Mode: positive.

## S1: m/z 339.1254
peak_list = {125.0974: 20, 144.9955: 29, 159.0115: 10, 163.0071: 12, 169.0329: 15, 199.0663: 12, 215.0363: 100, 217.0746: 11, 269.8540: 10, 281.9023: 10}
Probably not a sample metabolite as such: iron adduct ion, FeC16H27O4+. A better scan would help confirm this. (p = 0.79). tR 59 s.

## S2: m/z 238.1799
peak_list = {84.0813: (5, "C5H10N+"), 89.0602: 41, 91.0546: (42, "C7H7+"), 92.0580: 4, 101.0601: (5, "C5H9O2+"), 114.0914: (4, "C6H12NO+"), 133.0859: 18, 136.1120: (14, "C9H14N+"), 206.1538: (15, "C13H20NO+ (CH4O lost)"), 238.1798: (100, "precursor")}
Likely formula C14H23NO2 ([M+H]+, ion C14H24NO2+). (p = 0.79). tR 69 s.

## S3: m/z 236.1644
peak_list = {91.0547: (73, "C7H7+"), 92.0579: 6, 101.0601: (7, "C5H9O2+"), 136.1121: (4, "C9H14N+"), 144.1018: (23, "C7H14NO2+ (C7H8 lost)"), 190.1225: (4, "C12H16NO+ (C2H6O lost)"), 236.1643: (100, "precursor")}
Likely formula C14H22NO2 ([M]+, ion C14H22NO2+). (p = 0.71). tR 89 s.
Ranked candidates for C14H22NO2 [M]+: C[N+](C)(CCCCC(=O)O)Cc1ccccc1 (in silico), p=0.17; not listed, p=0.83

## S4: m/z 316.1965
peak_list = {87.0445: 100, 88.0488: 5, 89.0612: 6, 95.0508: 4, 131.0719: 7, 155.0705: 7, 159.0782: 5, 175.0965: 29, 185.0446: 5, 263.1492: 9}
Low-mass fragments fit 87.0445 C4H7O2+. tR 95 s.

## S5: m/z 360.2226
peak_list = {87.0446: (100, "C4H7O2+"), 89.0602: (9, "C4H9O2+"), 113.0599: (6, "C6H9O2+"), 131.0703: (22, "C6H11O3+"), 137.0597: (7, "C8H9O2+"), 175.0965: (6, "C8H15O4+"), 181.0494: (16, "C9H9O4+"), 183.0654: (6, "C9H11O4+"), 219.1226: 14, 307.1759: (8, "C14H27O7+ (2 H2O + NH3 lost)")}
Best ion formula, uncertain: C14H34NO9+. (p = 0.58). tR 102 s.

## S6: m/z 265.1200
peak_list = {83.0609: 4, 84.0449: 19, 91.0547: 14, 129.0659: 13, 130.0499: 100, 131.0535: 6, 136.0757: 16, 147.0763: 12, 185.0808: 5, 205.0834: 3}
Low-mass fragments fit 147.0763 C5H11N2O3+, 136.0757 C8H10NO+, 130.0499 C5H8NO3+, 129.0659 C5H9N2O2+, 91.0547 C7H7+, 84.0449 C4H6NO+. Commonly read as 136.0757 (tyrosine immonium), 84.0449 (glutamate or glutamine fragment), though other structures fit. tR 107 s.

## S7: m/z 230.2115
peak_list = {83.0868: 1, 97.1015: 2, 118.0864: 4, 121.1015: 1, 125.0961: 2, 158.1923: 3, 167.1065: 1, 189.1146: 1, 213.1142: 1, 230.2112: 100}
Best ion formula, uncertain: C13H28NO2+. A better scan would help confirm this. tR 187 s.

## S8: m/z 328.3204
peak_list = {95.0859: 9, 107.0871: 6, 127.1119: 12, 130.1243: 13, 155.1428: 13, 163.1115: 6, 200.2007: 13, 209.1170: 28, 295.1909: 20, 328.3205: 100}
Best ion formula, uncertain: C20H42NO2+. This spectrum alone may not be enough to confirm it. tR 212 s.

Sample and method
Listed for the study as a whole: Homo sapiens, environmental samples
Instrument: Orbitrap (Q-Exactive)
Preparation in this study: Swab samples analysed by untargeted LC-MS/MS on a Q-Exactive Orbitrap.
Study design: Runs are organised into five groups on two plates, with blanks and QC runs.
Material: swab
